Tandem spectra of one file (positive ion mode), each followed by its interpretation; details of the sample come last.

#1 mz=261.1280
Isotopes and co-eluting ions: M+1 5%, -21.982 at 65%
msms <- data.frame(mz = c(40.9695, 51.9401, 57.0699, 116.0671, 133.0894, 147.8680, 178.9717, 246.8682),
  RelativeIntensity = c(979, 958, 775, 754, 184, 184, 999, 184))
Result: Ion formula C10H22NaO6+; adduct and structure open. Another ion of the same compound would help confirm this. Some main peaks are unassigned, so the spectrum may be mixed. Observed at 26.0 min. CE 20.

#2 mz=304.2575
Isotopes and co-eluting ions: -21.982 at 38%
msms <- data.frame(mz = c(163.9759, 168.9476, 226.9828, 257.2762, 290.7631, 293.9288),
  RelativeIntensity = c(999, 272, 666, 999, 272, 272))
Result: Best ion formula, uncertain: C18H35NNaO+. Another ion of the same compound would help confirm this. Some main peaks are unassigned, so the spectrum may be mixed. Observed at 26.0 min. CE 20.

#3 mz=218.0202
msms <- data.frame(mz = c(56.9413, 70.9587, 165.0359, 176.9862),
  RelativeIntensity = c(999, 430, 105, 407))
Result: Likely inorganic or metal-containing ion. Confidence 0.65. Observed at 26.0 min. CE 20.

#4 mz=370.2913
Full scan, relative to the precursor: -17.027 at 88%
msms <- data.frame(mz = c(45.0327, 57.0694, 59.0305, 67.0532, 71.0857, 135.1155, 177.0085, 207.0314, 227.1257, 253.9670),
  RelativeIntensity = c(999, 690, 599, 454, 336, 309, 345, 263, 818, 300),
  ion = c("C2H5O+", "C4H9+", NA, "C5H7+", "C5H11+", "C10H15+", NA, NA, "C12H19O4+", NA))
Result: Best ion formula, uncertain: C21H40NO4+. Confidence 0.84. Observed at 26.0 min. CE 20.

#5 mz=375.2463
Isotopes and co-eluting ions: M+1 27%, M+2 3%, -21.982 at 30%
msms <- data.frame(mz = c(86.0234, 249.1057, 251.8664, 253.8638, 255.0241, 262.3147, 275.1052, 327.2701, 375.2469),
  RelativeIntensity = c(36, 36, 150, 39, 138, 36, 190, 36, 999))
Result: Best ion formula, uncertain: C21H36NaO4+. Another ion of the same compound would help confirm this. Observed at 26.0 min. CE 20.

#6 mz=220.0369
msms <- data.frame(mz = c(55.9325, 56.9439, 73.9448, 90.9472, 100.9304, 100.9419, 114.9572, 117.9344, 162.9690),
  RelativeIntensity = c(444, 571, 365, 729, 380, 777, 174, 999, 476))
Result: Likely inorganic or metal-containing ion. Confidence 0.65. Observed at 26.0 min. CE 20.

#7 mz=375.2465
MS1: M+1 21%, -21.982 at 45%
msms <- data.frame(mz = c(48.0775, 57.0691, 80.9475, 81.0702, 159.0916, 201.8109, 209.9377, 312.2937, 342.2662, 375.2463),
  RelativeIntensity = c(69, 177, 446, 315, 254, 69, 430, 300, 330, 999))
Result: Best ion formula, uncertain: C21H36NaO4+. Another ion of the same compound would help confirm this. Some main peaks are unassigned, so the spectrum may be mixed. Observed at 26.1 min. CE 20.

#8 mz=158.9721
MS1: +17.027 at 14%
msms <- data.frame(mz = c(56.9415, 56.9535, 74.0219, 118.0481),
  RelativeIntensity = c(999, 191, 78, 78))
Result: Likely inorganic or metal-containing ion. Confidence 0.65. Observed at 26.1 min. CE 20.

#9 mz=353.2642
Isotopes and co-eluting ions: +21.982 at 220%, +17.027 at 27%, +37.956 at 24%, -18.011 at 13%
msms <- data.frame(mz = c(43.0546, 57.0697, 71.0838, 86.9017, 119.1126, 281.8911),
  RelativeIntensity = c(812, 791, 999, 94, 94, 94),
  ion = c("C3H7+", "C4H9+", NA, NA, NA, NA))
Result: Best ion formula, uncertain: C21H37O4+. Another ion of the same compound would help confirm this. Confidence 0.73. Observed at 26.1 min. CE 20.

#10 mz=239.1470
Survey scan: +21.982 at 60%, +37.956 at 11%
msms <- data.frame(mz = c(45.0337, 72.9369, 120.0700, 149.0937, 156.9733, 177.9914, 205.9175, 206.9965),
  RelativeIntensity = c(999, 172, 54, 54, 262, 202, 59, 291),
  ion = c("C2H5O+", NA, NA, NA, NA, NA, NA, NA))
Result: Ion C10H23O6+, likely [M+H]+ of C10H22O6; structure open. A better scan would help confirm this. Confidence 0.92. Observed at 26.1 min. CE 20.
Possible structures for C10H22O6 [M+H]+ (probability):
0.46 pentaethylene glycol, OCCOCCOCCOCCOCCO
0.54 something else

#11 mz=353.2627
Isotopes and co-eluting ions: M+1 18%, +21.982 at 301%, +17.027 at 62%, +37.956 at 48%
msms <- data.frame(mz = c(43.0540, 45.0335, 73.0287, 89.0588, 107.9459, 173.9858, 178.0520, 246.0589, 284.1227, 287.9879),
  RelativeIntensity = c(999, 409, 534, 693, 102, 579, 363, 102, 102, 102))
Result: Small ions: 89.0588 C4H9O2+, 45.0335 C2H5O+, 43.0540 C3H7+. Commonly read as 89.0588 (polyethylene glycol unit), though other structures fit. No formula scored well. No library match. Observed at 26.1 min. CE 20.

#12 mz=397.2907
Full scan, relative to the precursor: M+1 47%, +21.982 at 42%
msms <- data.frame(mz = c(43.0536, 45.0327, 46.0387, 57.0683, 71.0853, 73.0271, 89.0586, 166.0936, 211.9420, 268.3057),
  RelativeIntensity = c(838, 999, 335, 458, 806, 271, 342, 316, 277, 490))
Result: Small ions: 89.0586 C4H9O2+, 71.0853 C5H11+, 45.0327 C2H5O+, 43.0536 C3H7+. Commonly read as 89.0586 (polyethylene glycol unit), though other structures fit. Ranked ion formulas (unconfirmed): C23H41O5+, score 0.44. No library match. Observed at 26.1 min. CE 20.

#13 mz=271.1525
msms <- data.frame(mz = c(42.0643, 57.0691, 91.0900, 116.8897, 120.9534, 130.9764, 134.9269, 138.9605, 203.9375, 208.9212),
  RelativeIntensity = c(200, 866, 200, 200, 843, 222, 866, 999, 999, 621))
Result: Precursor loses C6H12O6 to 91.0900. Small ions: 57.0691 C4H9+. No formula scored well. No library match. Observed at 26.1 min. CE 20.

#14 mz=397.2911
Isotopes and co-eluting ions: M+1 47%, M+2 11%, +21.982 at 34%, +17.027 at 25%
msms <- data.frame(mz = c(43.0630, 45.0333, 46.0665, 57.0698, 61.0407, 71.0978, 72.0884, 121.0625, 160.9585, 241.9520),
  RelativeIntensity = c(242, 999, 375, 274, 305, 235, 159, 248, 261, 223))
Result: Small ions: 57.0698 C4H9+, 45.0333 C2H5O+. No formula scored well. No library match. Observed at 26.1 min. CE 20.

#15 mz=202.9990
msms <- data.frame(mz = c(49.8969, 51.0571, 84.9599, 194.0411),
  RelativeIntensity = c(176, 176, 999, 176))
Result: Likely inorganic or metal-containing ion. Confidence 0.65. Observed at 26.1 min. CE 20.

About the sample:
Organism or sample type: Homo sapiens
Instrument: Bruker TIMS tof MS
Preparation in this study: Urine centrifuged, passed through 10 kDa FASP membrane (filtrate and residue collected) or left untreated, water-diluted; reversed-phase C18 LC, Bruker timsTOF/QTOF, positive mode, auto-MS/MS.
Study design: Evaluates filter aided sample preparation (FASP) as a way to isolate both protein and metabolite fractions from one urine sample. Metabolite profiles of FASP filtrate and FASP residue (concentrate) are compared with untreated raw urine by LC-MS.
Sample: extract: FASP residue (concentrate); material: urine; chromatography: Reversed phase; Bruker Intensity Solo 1.8 C18-2 (2.1 × 100 mm 1.8 μm 90 Å)
Study: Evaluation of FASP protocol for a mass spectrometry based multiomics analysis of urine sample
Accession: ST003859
